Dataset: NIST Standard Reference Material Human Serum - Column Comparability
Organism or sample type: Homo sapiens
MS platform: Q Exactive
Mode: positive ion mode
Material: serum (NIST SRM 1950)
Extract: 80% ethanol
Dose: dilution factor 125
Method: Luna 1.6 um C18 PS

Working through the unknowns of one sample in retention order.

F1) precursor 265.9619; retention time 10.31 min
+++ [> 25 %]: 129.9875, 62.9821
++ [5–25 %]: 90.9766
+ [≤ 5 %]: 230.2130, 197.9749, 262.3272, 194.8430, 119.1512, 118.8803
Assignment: Likely inorganic or metal-containing ion. Confidence 0.80.

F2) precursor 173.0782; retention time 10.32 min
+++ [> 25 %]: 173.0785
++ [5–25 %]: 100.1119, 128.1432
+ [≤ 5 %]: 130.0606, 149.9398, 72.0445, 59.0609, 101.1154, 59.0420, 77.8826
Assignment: Formula: undetermined. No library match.

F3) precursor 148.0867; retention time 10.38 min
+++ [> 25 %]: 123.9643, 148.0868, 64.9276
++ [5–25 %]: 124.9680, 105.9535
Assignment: Tentative composition C8H10N3+. May be an in-source fragment. Some main peaks are unassigned, so the spectrum may be mixed.

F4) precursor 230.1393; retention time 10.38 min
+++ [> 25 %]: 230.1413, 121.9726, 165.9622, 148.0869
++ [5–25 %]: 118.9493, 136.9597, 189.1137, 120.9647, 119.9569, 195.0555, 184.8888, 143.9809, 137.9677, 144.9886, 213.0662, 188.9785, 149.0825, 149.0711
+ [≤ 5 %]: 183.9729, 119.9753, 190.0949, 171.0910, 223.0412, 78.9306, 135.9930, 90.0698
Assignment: Tentative composition C12H16N5+. Another ion of the same compound would help confirm this. Some main peaks are unassigned, so the spectrum may be mixed.

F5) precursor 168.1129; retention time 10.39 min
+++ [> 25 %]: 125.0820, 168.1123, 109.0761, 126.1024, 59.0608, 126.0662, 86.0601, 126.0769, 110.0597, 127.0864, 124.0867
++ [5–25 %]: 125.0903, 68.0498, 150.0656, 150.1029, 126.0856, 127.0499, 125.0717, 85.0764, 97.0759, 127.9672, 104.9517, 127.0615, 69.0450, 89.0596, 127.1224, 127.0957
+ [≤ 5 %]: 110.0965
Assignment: Losses from the precursor: H2O to 150.1029, C2H2O to 126.1024, C3H6 to 126.0662. Fragments: 126.1024 C6H12N3+, 126.0662 C5H8N3O+, 109.0761 C6H9N2+, 59.0608 C2H7N2+. Composition C8H14N3O+; not identified further. Confidence 0.96.

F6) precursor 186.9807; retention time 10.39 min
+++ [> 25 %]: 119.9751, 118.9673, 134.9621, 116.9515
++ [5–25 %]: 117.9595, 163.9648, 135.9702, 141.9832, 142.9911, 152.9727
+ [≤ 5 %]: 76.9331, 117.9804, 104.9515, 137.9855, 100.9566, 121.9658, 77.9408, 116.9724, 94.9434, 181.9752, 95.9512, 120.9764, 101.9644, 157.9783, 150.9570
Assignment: Likely inorganic or metal-containing ion. Confidence 0.80.

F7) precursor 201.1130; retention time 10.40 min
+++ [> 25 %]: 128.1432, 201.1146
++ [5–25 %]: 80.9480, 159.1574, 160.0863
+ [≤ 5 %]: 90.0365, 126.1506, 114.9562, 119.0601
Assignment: Formula: undetermined. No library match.

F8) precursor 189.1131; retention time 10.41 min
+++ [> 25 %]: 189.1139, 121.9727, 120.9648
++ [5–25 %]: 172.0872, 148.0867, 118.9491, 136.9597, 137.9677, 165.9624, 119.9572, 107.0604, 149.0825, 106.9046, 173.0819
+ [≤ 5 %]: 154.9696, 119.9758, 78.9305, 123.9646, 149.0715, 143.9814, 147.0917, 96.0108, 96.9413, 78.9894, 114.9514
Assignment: Likely inorganic or metal-containing ion. Confidence 0.80.

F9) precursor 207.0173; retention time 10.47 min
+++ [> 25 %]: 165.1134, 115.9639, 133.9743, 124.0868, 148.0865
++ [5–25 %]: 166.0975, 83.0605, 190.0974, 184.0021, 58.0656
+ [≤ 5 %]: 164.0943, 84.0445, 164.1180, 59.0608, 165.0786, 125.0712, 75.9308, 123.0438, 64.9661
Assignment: Formula: undetermined. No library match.

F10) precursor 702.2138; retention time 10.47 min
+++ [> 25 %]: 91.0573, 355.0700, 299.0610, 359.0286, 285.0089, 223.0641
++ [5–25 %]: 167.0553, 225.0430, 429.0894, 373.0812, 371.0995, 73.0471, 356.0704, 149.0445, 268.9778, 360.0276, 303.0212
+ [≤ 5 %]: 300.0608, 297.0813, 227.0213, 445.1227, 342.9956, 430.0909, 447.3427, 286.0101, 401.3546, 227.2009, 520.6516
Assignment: Likely siloxane background ion. Confidence 0.95.

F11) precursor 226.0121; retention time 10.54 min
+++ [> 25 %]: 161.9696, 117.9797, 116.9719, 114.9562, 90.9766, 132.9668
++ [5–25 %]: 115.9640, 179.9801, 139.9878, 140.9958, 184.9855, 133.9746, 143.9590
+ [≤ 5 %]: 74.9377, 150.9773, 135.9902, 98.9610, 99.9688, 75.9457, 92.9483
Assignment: Likely inorganic or metal-containing ion. Confidence 0.80.

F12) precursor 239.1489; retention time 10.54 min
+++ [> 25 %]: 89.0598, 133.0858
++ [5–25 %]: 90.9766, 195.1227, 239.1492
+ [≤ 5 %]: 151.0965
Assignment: Assigned ions: 195.1227 C8H19O5+, 151.0965 C6H15O4+, 133.0858 C6H13O3+, 89.0598 C4H9O2+. [M+H]+ of C10H22O6, probably pentaethylene glycol, OCCOCCOCCOCCOCCO. Likely class: Organooxygen compounds. Confidence 0.79.
Candidates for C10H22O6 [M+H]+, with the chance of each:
0.79 pentaethylene glycol, OCCOCCOCCOCCOCCO
0.21 none of these

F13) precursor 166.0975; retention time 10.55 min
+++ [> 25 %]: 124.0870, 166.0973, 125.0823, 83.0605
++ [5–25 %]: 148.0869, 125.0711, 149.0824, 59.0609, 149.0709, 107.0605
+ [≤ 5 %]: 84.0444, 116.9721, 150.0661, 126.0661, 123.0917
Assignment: Losses from the precursor: H2O to 148.0869, C2H2O to 124.0870. Fragments: 124.0870 C6H10N3+, 83.0605 C4H7N2+. C8H12N3O+; most likely C8H11N3O as [M+H]+. No structure assigned. Confidence 0.88.
Candidates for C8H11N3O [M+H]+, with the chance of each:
0.09 N-(2,5-dimethylpyrimidin-4-yl)acetamide, CC(=O)Nc1nc(C)ncc1C (in silico)
0.04 CC(=O)Nc1cnc(C)nc1C (in silico)
0.04 CC(=O)Nc1nc(C)cnc1C (in silico)
0.83 none of these

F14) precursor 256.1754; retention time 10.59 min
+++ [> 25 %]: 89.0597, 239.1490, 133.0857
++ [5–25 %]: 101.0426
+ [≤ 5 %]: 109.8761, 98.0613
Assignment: Losses from the precursor: NH3 to 239.1490. Likely pentaethylene glycol, OCCOCCOCCOCCOCCO or a close isomer (C10H22O6, [M+NH4]+). Confidence 0.74.
Candidates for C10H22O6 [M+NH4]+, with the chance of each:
0.45 pentaethylene glycol, OCCOCCOCCOCCOCCO
0.55 none of these

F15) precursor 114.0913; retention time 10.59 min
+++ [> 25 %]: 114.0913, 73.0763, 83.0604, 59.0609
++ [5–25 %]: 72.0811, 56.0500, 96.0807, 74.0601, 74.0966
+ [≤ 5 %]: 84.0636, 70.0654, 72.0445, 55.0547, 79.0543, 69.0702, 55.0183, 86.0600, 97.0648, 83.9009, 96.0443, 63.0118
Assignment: Losses from the precursor: H2O to 96.0807, C2H2O to 72.0811. Fragment formulas: 96.0807 C6H10N+, 74.0601 C3H8NO+, 72.0811 C4H10N+, 56.0500 C3H6N+. C6H12NO+; most likely C6H11NO as [M+H]+. No structure assigned.

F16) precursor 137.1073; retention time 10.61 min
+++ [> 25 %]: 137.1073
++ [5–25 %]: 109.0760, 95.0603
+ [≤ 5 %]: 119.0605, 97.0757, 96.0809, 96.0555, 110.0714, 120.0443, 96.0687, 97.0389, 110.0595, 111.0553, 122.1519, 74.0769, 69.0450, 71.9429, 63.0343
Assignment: Losses from the precursor: C2H4 to 109.0760, C3H6 to 95.0603, C5H8 to 69.0450. Peaks explained: 109.0760 C6H9N2+, 97.0757 C5H9N2+, 96.0809 C6H10N+, 95.0603 C5H7N2+. C8H13N2+; most likely C8H12N2 as [M+H]+. No structure assigned. Confidence 0.79.
Candidates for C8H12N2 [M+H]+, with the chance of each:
0.06 2,3,5,6-Tetramethylpyrazine, Cc1nc(C)c(C)nc1C
0.04 3,5-dimethyl-1-prop-2-enylpyrazole, C=CCn1nc(C)cc1C
0.03 2-ethyl-3,5-dimethylpyrazine, CCc1ncc(C)nc1C
0.87 none of these

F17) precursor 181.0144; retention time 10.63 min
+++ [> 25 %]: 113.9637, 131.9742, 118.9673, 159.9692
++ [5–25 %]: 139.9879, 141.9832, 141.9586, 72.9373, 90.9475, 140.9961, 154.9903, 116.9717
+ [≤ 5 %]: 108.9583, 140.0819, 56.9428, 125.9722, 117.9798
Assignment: Likely inorganic or metal-containing ion. Confidence 0.80.

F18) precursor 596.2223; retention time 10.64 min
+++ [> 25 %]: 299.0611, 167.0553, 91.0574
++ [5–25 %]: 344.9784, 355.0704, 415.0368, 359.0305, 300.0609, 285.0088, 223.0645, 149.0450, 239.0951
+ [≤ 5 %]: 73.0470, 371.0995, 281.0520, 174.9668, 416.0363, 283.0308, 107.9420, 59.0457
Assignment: Likely siloxane background ion. Confidence 0.95.

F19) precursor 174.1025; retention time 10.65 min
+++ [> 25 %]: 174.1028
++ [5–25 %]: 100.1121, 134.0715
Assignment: Composition C10H12N3+; not identified further. A better scan would help confirm this.
